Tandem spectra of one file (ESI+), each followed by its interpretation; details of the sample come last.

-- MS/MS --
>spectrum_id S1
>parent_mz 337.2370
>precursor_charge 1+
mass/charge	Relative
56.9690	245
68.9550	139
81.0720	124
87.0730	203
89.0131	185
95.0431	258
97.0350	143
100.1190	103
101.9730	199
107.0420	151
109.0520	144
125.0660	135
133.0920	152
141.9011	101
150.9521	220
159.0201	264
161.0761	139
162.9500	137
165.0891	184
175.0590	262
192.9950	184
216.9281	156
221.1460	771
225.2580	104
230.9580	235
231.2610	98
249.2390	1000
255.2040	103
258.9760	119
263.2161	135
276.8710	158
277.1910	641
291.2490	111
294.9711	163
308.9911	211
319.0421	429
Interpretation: Tentative composition C20H33O4+. Much of the strong signal is not assigned to this ion. Retention time: 51.8 min.

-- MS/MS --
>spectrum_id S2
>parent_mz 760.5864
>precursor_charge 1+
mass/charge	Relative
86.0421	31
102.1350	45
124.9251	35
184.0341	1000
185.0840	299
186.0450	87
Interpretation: Ion formula C42H83NO8P+; adduct and structure open. A better scan would help confirm this. Retention time: 51.8 min.

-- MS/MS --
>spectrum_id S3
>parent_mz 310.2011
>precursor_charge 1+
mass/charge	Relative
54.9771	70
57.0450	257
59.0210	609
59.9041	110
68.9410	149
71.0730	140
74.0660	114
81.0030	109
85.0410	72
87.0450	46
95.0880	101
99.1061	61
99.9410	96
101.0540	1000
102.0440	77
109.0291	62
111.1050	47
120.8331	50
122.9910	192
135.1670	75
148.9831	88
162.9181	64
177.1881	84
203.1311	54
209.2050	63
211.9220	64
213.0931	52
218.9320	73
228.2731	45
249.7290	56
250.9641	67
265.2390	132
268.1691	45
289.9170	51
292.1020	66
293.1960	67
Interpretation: Tentative composition C17H28NO4+. Much of the strong signal is not assigned to this ion. Retention time: 51.8 min.

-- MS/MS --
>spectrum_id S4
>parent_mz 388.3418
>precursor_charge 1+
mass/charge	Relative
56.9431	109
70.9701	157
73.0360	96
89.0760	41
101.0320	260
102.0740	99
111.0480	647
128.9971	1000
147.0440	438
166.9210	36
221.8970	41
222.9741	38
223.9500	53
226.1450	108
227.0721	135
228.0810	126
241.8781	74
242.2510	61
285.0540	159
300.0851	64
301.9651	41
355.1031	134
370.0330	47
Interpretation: Tentative composition C22H46NO4+. Much of the strong signal is not assigned to this ion. Retention time: 51.8 min.

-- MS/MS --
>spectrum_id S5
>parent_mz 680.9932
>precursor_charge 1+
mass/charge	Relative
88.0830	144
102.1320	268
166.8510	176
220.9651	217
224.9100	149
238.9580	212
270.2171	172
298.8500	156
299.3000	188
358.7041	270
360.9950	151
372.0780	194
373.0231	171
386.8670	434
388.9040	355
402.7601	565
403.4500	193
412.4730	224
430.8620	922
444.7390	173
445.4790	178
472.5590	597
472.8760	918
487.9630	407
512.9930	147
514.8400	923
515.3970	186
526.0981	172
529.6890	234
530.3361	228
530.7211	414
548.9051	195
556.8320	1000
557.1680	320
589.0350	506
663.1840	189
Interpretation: Reads as inorganic or metal-containing ion. Retention time: 51.8 min.

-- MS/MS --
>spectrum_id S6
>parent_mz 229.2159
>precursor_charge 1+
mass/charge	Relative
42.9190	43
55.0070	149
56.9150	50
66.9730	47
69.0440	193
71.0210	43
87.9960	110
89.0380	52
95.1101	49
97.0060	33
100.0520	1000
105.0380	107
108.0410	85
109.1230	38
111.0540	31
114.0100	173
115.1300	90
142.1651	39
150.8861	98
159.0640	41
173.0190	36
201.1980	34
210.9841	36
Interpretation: Tentative composition C14H29O2+. Retention time: 51.8 min.

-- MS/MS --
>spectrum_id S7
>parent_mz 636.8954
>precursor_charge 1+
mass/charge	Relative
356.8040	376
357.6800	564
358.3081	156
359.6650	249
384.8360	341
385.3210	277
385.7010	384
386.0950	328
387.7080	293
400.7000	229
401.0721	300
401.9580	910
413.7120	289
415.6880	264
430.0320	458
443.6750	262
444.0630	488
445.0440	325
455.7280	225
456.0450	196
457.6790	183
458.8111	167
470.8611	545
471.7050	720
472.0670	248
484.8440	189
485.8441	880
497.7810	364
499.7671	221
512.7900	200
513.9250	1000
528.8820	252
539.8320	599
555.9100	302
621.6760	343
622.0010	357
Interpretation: Reads as inorganic or metal-containing ion. Retention time: 51.9 min.

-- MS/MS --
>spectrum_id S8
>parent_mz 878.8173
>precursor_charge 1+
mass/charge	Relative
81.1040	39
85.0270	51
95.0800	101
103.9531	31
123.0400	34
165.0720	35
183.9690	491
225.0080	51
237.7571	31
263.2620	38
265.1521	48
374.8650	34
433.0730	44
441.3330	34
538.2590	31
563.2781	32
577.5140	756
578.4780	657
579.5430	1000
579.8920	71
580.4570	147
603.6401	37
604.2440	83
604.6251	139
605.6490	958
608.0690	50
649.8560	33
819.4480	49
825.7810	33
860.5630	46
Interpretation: Ion formula C55H108NO6+; adduct and structure open. Retention time: 51.8 min.

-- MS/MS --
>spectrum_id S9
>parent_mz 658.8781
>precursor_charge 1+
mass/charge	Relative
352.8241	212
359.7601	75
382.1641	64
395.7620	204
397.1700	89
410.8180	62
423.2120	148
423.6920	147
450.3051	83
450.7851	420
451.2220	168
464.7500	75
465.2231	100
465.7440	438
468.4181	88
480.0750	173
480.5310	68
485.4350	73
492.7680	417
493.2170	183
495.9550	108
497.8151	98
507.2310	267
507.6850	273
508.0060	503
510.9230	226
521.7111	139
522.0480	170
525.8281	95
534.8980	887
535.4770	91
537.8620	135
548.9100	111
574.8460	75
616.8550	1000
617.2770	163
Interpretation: Reads as inorganic or metal-containing ion. Retention time: 51.8 min.

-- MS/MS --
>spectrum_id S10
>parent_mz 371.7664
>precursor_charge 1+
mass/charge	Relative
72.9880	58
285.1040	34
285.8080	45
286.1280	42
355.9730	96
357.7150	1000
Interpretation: Reads as inorganic or metal-containing ion. Retention time: 51.7 min.

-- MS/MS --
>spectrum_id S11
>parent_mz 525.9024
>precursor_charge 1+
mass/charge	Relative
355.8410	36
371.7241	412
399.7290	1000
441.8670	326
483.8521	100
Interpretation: Reads as inorganic or metal-containing ion. Retention time: 51.8 min.

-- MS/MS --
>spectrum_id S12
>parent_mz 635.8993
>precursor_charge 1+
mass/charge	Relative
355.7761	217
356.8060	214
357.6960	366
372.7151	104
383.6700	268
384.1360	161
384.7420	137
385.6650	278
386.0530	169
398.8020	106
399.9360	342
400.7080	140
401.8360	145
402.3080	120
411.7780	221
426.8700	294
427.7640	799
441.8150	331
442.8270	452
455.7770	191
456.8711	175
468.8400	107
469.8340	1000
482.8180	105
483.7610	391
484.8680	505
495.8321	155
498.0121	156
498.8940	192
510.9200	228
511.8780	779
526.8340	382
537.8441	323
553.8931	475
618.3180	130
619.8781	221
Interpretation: Reads as inorganic or metal-containing ion. Retention time: 51.9 min.

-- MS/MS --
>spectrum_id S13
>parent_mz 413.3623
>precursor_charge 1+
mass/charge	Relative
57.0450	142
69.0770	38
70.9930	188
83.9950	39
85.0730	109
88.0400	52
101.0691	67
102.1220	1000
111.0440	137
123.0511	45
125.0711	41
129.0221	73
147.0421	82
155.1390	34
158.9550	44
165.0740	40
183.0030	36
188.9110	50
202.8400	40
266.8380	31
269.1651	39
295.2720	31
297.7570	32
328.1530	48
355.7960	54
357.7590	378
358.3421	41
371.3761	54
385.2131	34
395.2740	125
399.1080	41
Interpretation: No annotation. Retention time: 51.8 min.

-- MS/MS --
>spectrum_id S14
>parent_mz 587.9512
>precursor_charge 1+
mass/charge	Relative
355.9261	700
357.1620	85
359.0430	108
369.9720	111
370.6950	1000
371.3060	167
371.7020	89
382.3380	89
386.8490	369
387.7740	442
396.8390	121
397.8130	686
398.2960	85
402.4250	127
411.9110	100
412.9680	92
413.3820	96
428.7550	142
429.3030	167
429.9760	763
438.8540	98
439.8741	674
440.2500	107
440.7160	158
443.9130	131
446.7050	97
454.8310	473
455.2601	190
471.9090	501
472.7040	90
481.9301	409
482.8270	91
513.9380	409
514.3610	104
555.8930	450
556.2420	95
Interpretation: Reads as inorganic or metal-containing ion. Retention time: 51.8 min.

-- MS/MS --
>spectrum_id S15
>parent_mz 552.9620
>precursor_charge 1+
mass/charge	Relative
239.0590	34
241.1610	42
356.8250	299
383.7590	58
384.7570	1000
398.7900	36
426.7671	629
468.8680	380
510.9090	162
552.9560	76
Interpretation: Reads as inorganic or metal-containing ion. Retention time: 51.9 min.

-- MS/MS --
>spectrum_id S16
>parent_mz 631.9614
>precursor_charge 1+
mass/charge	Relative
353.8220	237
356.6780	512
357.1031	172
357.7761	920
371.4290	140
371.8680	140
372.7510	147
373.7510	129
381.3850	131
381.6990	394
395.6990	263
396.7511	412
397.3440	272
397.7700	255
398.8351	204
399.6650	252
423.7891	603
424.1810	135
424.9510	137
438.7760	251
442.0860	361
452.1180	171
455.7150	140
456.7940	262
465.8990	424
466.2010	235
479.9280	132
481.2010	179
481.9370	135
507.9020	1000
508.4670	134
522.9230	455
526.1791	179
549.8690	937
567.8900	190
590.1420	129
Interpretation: Reads as inorganic or metal-containing ion. Retention time: 51.8 min.

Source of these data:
Species: Homo sapiens
Instrument: Orbitrap Eclipse
Material: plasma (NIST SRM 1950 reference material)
Method: MS/MS in quadrupole linear ion trap
Project: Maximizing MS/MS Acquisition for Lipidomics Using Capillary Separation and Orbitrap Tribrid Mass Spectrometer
Keywords: lipidomics, nanoLC, tribrid instrument
Accession: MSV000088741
